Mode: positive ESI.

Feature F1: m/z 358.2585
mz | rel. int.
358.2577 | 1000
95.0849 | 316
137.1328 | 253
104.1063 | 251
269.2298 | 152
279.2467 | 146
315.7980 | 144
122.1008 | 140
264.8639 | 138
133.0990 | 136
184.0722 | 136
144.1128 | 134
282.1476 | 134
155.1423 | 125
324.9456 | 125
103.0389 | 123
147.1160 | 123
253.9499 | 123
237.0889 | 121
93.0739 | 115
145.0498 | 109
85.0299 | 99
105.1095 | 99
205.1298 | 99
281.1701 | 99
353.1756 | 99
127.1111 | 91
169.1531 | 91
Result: Low-mass fragments fit 137.1328 C10H17+, 104.1063 C5H14NO+, 103.0389 C4H7O3+. Commonly read as 104.1063 (choline), though other structures fit. Ranked ion formulas (unconfirmed): C19H36NO5+, score 0.25. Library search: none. It comes off at 253 s.

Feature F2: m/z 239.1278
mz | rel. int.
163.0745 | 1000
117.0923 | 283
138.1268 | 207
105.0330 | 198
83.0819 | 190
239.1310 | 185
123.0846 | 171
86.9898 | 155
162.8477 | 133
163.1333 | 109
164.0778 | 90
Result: C13H19O4+; most likely C13H18O4 as [M+H]+. No structure assigned. A better scan would help confirm this. Estimated probability 0.85. It comes off at 255 s.
Chance of each structure for C13H18O4 [M+H]+: 31% 1-(2-hydroxypropoxy)propan-2-yl benzoate, CC(O)COCC(C)OC(=O)c1ccccc1; 7% 1-(1-hydroxypropan-2-yloxy)propan-2-yl benzoate, CC(CO)OCC(C)OC(=O)c1ccccc1; 62% other
Fragment ions: 105.0330: C7H5O+; 117.0923: C6H13O2+; 163.0745: C10H11O2+ (C3H8O2 lost)

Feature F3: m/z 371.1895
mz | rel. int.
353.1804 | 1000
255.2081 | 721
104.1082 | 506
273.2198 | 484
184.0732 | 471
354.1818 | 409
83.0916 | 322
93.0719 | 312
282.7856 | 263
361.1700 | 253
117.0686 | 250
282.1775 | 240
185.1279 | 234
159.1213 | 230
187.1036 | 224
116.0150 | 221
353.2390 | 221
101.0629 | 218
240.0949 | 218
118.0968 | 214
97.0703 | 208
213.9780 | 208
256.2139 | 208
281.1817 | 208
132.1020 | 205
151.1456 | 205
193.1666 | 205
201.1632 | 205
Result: Neutral losses: H2O to 353.1804. Low-mass fragments fit 118.0968 C4H12N3O+, 104.1082 C5H14NO+. Commonly read as 104.1082 (choline), though other structures fit. Ranked ion formulas (unconfirmed): C20H27N4OS+, score 0.11. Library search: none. It comes off at 255 s.

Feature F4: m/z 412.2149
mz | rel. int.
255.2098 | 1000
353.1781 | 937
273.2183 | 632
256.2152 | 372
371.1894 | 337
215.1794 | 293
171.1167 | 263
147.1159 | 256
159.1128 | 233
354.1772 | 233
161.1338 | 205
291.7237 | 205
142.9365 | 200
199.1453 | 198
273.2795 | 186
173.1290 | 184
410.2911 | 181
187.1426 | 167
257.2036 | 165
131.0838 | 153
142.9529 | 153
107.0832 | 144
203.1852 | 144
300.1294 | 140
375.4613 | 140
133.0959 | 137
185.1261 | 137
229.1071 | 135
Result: Tentative composition C21H34NO5S+. Another ion of the same compound would help confirm this. It comes off at 259 s.

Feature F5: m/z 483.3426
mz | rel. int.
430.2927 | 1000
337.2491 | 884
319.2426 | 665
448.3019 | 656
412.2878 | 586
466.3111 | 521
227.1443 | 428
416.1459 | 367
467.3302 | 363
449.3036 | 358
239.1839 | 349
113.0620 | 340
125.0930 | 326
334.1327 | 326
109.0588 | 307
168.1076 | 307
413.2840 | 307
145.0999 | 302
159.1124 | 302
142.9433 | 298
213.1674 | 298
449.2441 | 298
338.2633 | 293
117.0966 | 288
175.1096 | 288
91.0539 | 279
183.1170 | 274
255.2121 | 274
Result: [M+NH4]+ of C26H43NO6; a weak lead is glycocholic acid, CC(CCC(=O)NCC(=O)O)C1CCC2C3C(O)CC4CC(O)CCC4(C)C3CC(O)C12C or something close to it. Class: Steroids and steroid derivatives. Estimated probability 0.57. It comes off at 262 s.
Fragment ions: 91.0539: C7H7+; 145.0999: C11H13+; 159.1124: C7H15N2O2+; 183.1170: C14H15+; 227.1443: C16H19O+; 255.2121: C19H27+; 319.2426: C24H31+; 412.2878: C26H38NO3+ (H9NO3 lost); 430.2927: C26H40NO4+ (2 H2O + NH3 lost); 448.3019: C26H42NO5+ (H2O + NH3 lost); 449.3036: C25H41N2O5+ (CH6O lost)

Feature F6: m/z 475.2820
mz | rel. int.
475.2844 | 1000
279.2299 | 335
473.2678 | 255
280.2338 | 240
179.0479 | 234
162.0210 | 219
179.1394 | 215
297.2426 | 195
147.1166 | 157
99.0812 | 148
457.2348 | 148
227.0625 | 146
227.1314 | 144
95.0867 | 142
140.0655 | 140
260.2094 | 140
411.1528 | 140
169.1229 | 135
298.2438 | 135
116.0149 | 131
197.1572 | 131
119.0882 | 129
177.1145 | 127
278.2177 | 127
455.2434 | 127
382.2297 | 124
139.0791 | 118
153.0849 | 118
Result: Tentative composition C23H43N2O6S+. A better scan would help confirm this. Estimated probability 0.77. It comes off at 266 s.
Fragment ions: 95.0867: C7H11+; 99.0812: C6H11O+; 116.0149: C4H6NOS+; 119.0882: C6H15S+; 147.1166: C11H15+; 162.0210: C5H8NO3S+; 169.1229: C10H17O2+; 179.1394: C7H19N2O3+; 227.0625: C13H11N2S+; 297.2426: C18H33O3+; 475.2844: C23H43N2O6S+ (precursor)

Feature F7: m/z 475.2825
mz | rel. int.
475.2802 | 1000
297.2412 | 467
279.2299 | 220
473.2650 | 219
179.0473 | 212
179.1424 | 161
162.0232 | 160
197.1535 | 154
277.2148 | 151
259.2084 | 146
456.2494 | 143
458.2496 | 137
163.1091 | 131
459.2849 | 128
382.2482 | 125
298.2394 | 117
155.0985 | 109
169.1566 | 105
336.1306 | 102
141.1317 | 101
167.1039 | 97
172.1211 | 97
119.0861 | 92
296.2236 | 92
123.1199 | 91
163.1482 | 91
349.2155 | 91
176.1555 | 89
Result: Tentative composition C23H43N2O6S+. A better scan would help confirm this. Estimated probability 0.76. It comes off at 267 s.
Fragment ions: 119.0861: C9H11+; 162.0232: C5H8NO3S+; 163.1482: C12H19+; 167.1039: C5H15N2O4+; 179.1424: C12H19O+; 197.1535: C12H21O2+; 259.2084: C15H31OS+; 277.2148: C18H29O2+; 296.2236: C17H30NO3+; 297.2412: C18H33O3+; 349.2155: C16H33N2O4S+; 475.2802: C23H43N2O6S+ (precursor)

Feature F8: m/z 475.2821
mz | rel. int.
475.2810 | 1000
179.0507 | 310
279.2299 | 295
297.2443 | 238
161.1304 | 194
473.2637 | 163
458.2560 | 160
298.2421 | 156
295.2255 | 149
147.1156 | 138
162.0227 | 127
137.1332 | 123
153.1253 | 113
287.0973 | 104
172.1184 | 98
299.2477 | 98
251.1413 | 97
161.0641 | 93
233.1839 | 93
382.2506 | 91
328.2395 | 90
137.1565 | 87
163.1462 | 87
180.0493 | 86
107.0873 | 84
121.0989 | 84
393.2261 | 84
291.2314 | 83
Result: Tentative composition C23H43N2O6S+. A better scan would help confirm this. Estimated probability 0.73. It comes off at 268 s.
Fragment ions: 137.1332: C10H17+; 147.1156: C11H15+; 161.0641: C7H13O2S+; 162.0227: C5H8NO3S+; 179.0507: C10H11OS+; 180.0493: C5H10NO6+; 233.1839: C11H25N2O3+; 291.2314: C19H31O2+; 295.2255: C18H31O3+; 299.2477: C20H31N2+; 458.2560: C23H40NO6S+ (NH3 lost); 475.2810: C23H43N2O6S+ (precursor)

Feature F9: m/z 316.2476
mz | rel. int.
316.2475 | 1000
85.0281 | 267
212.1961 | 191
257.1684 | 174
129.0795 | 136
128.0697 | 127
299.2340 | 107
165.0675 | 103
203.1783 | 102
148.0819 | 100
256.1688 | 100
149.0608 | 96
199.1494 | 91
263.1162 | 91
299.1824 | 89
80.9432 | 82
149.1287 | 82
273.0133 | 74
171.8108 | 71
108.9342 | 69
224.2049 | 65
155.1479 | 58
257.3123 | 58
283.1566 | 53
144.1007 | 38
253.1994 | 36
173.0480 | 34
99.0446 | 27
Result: Tentative composition C17H34NO4+. It comes off at 269 s.

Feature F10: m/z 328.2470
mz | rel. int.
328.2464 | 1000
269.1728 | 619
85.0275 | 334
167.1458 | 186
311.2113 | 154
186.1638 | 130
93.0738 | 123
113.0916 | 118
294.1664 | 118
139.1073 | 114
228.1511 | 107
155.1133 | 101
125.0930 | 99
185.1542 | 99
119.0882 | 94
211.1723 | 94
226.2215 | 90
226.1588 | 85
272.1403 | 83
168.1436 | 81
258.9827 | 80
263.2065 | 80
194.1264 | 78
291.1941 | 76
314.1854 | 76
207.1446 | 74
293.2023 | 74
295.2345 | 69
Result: Tentative composition C18H34NO4+. A better scan would help confirm this. It comes off at 272 s.

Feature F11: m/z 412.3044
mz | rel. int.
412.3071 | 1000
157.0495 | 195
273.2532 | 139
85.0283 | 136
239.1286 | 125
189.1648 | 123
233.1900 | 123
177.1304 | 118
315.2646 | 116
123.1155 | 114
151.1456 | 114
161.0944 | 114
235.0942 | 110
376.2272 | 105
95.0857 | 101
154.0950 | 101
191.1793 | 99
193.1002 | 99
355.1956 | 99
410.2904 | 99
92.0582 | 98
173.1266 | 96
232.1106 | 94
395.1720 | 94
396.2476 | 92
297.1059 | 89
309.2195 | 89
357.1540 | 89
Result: Tentative composition C23H42NO5+. A better scan would help confirm this. It comes off at 273 s.

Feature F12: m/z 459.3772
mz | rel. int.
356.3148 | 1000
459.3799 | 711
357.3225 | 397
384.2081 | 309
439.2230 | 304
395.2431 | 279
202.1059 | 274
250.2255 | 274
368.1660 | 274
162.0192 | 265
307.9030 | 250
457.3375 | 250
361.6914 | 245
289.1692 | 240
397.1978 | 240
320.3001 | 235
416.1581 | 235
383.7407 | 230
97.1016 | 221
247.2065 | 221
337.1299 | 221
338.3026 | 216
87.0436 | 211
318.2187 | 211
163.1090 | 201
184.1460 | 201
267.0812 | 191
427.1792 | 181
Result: Low-mass fragments fit 97.1016 C7H13+, 87.0436 C4H7O2+. No confident formula. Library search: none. It comes off at 273 s.

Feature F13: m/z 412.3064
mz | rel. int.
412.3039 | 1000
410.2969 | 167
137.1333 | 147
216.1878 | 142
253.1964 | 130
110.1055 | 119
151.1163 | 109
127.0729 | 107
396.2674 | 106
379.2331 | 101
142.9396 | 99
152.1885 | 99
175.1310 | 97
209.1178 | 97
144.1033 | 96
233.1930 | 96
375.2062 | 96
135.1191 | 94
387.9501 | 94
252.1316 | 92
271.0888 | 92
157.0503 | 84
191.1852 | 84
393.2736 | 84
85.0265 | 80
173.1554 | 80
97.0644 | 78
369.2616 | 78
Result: Tentative composition C23H42NO5+. A better scan would help confirm this. It comes off at 274 s.

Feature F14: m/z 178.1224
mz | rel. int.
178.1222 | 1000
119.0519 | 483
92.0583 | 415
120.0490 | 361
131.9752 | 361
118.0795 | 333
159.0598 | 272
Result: Composition C11H16NO+; not identified further. A better scan would help confirm this. Some main peaks are unassigned, so the spectrum may be mixed. It comes off at 276 s.

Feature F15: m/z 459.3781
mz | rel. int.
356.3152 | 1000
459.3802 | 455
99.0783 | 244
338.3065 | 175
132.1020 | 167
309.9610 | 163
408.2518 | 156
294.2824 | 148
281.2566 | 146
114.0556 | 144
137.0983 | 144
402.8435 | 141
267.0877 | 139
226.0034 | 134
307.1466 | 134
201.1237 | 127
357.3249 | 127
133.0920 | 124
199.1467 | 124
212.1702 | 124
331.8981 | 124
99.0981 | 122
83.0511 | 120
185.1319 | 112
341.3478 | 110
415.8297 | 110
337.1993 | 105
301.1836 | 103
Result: Low-mass fragments fit 114.0556 C5H8NO2+. Ranked ion formulas (unconfirmed): C25H51N2O5+, score 0.12. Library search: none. It comes off at 276 s.

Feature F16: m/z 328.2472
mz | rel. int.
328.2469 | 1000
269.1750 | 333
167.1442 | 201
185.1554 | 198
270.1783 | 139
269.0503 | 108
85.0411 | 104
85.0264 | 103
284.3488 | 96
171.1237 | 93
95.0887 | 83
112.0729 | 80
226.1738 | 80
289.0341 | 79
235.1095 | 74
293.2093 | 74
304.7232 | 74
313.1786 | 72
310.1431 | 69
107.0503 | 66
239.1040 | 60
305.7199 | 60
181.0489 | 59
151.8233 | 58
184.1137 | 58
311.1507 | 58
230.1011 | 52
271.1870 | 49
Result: Tentatively the lipid CAR 11:1 (C18H33NO4, [M+H]+). It comes off at 278 s.

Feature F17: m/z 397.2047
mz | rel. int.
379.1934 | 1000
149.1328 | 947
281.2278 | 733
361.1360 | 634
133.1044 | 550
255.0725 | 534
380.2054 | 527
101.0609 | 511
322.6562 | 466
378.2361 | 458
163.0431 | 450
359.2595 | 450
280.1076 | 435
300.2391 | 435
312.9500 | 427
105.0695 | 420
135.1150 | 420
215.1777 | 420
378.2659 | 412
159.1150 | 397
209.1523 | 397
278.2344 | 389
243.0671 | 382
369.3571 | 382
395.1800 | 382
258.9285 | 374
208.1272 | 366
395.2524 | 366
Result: Tentative composition C21H33O5S+. A better scan would help confirm this. Some main peaks are unassigned, so the spectrum may be mixed. It comes off at 278 s.

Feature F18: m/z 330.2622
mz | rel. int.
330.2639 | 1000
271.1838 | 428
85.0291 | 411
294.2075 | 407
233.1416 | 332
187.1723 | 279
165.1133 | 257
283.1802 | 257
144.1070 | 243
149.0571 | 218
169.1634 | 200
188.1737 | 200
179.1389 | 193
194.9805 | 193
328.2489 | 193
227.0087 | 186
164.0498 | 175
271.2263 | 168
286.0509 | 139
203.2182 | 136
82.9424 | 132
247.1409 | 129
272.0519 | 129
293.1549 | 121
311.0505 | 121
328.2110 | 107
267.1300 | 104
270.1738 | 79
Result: Tentative composition C18H36NO4+. A better scan would help confirm this. Some main peaks are unassigned, so the spectrum may be mixed. It comes off at 281 s.

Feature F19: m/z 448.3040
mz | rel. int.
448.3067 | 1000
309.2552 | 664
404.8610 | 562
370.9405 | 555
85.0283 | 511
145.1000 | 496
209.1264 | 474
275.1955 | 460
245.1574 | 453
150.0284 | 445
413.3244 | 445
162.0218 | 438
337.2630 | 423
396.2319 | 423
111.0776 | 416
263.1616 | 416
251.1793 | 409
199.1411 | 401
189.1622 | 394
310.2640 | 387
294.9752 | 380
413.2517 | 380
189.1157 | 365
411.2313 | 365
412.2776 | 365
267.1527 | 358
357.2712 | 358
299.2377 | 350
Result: Tentative composition C26H42NO5+. A better scan would help confirm this. Some main peaks are unassigned, so the spectrum may be mixed. It comes off at 281 s.

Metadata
Sample origin: Homo sapiens
Mass spectrometer: maXis
Material: skin swab, Armpit
Time: week 4
Clinical group: healthy
Treatment: common beauty products applied
Method: C18 positive ESI, maXis Q-TOF
Study: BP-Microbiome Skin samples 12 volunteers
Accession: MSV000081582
